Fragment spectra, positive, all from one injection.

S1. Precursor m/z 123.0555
m/z: 56.9656 ab: 104, m/z: 56.9902 ab: 34, m/z: 61.0081 ab: 283, m/z: 65.0657 ab: 35, m/z: 70.0133 ab: 310, m/z: 73.0516 ab: 37, m/z: 79.0185 ab: 110 id: C5H3O+, m/z: 80.0501 ab: 177 id: C5H6N+, m/z: 81.0451 ab: 59 id: C4H5N2+, m/z: 82.0144 ab: 59
m/z: 83.0609 ab: 92, m/z: 96.0449 ab: 119 id: C5H6NO+, m/z: 104.9279 ab: 48, m/z: 107.0606 ab: 116, m/z: 123.0555 ab: 1000 id: C6H7N2O+ precursor
What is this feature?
Ion formula probably C6H7N2O+. This scan alone may not settle the call. Retention 2.3 min.

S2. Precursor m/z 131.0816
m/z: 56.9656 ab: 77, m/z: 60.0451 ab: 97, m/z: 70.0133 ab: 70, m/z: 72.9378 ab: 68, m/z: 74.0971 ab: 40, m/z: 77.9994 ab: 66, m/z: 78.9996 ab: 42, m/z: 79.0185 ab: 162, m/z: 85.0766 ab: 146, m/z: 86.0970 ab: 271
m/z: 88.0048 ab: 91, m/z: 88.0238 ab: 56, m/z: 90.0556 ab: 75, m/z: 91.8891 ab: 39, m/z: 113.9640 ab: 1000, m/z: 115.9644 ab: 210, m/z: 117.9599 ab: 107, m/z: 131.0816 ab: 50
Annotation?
Composition C5H11N2O2+; not identified further. This scan alone may not settle the call. Some main peaks are unassigned, so the spectrum may be mixed. Retention 8.7 min.

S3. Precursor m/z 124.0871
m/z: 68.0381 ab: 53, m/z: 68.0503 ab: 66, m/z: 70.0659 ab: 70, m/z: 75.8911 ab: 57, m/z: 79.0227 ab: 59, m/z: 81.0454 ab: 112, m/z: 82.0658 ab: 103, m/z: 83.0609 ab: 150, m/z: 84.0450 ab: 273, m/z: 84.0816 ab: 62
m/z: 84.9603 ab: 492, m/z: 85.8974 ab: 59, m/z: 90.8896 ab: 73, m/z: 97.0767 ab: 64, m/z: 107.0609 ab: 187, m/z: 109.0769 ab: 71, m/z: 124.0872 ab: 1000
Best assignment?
Composition C6H10N3+; not identified further. Retention 2.8 min.

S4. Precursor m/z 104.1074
m/z: 58.0660 ab: 173 id: C3H8N+ dimethyliminium, m/z: 60.0816 ab: 285 id: C3H10N+ protonated trimethylamine, m/z: 66.9038 ab: 33, m/z: 86.0608 ab: 44, m/z: 87.0447 ab: 94, m/z: 104.1074 ab: 1000 id: C5H14NO+ precursor
Identity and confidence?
Likely Choline, C[N+](C)(C)CCO (C5H14NO, [M]+). Likely class: Organonitrogen compounds. Retention 4.4 min.
Structure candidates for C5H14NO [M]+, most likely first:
  Choline, C[N+](C)(C)CCO 0.90
  not listed 0.10

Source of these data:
Source: Homo sapiens
Mass spectrometer: Q Exactive
Study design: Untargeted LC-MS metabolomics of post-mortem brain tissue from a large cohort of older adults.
Run details: material: brain tissue
Study: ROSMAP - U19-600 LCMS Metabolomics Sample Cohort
